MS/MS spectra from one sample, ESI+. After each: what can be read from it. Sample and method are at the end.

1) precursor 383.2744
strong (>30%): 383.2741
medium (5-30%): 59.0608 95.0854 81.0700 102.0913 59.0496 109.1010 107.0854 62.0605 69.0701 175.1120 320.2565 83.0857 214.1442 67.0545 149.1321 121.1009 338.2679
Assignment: Low-mass fragments fit 109.1010 C8H13+, 107.0854 C8H11+, 95.0854 C7H11+, 81.0700 C6H9+, 69.0701 C5H9+, 62.0605 C2H8NO+, 59.0608 C2H7N2+, 59.0496 C3H7O+. tR 4.9 min.

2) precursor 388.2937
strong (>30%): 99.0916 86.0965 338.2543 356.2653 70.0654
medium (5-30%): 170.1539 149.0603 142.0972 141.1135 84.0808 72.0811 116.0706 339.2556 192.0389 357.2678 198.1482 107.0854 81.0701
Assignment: Low-mass fragments fit 116.0706 C5H10NO2+, 107.0854 C8H11+, 99.0916 C5H11N2+, 86.0965 C5H12N+, 84.0808 C5H10N+, 81.0701 C6H9+, 72.0811 C4H10N+, 70.0654 C4H8N+. Possible markers: 86.0965 (leucine or isoleucine immonium), 84.0808 (lysine or pipecolate immonium), 70.0654 (proline immonium). tR 2.6 min.

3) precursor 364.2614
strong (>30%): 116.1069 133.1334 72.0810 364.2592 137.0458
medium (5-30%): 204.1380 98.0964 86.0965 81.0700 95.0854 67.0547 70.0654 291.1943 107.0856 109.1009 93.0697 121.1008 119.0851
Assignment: Low-mass fragments fit 133.1334 C6H17N2O+, 98.0964 C6H12N+, 95.0854 C7H11+, 86.0965 C5H12N+, 81.0700 C6H9+, 72.0810 C4H10N+, 70.0654 C4H8N+, 67.0547 C5H7+. Possible markers: 86.0965 (leucine or isoleucine immonium). tR 2.5 min.

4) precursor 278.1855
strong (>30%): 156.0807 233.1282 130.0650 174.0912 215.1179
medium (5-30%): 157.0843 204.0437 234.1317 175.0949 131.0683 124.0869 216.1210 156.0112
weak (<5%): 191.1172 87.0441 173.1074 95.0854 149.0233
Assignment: Assigned ions: 233.1282 C13H17N2O2+, 215.1179 C13H15N2O+, 174.0912 C11H12NO+, 130.0650 C9H8N+. Ion C15H24N3O2+, likely [M+NH4]+ of C15H20N2O2; structure open. Class: Indoles and derivatives. tR 2.3 min.
Possible structures for C15H20N2O2 [M+NH4]+ (probability): N-[(2S)-1-hydroxy-3-(1H-indol-3-yl)propan-2-yl]butanamide, CCCC(=O)NC(CO)Cc1c[nH]c2ccccc12 0.26; CC(C)C(=O)NC(CO)Cc1c[nH]c2ccccc12 (in silico) 0.03; other 0.71

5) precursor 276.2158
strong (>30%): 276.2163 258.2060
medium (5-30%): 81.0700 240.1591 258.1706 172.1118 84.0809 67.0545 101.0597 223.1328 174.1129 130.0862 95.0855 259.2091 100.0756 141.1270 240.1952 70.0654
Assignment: Peaks explained: 258.2060 C14H28NO3+, 84.0809 C5H10N+, 81.0700 C6H9+, 67.0545 C5H7+. Tentative composition C14H30NO4+. tR 2.3 min.

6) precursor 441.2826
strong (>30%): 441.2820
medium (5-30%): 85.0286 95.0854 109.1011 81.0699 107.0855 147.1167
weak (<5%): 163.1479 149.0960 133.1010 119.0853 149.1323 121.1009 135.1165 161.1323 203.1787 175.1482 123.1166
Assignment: Low-mass fragments fit 163.1479 C12H19+, 147.1167 C11H15+, 133.1010 C10H13+, 109.1011 C8H13+, 107.0855 C8H11+, 95.0854 C7H11+, 85.0286 C4H5O2+, 81.0699 C6H9+. tR 4.6 min.

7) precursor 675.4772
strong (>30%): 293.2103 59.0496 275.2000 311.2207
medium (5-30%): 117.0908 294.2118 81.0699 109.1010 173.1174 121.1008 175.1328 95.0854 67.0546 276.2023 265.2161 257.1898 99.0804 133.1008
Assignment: Low-mass fragments fit 133.1008 C10H13+, 109.1010 C8H13+, 95.0854 C7H11+, 81.0699 C6H9+, 67.0546 C5H7+, 59.0496 C3H7O+. tR 4.8 min.

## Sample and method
Sample origin: Mus musculus
Instrument: Q Exactive
Preparation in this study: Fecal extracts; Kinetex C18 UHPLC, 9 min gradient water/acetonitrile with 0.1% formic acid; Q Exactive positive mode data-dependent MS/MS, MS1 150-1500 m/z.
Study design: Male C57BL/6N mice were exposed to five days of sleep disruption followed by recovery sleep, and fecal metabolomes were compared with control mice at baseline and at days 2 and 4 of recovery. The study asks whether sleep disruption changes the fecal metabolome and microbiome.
Material: feces
Strain: C57BL/6N
Method: C18 UHPLC, Q Exactive, positive mode
Dataset: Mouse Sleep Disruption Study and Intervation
Keywords: Sleep Disruption
MassIVE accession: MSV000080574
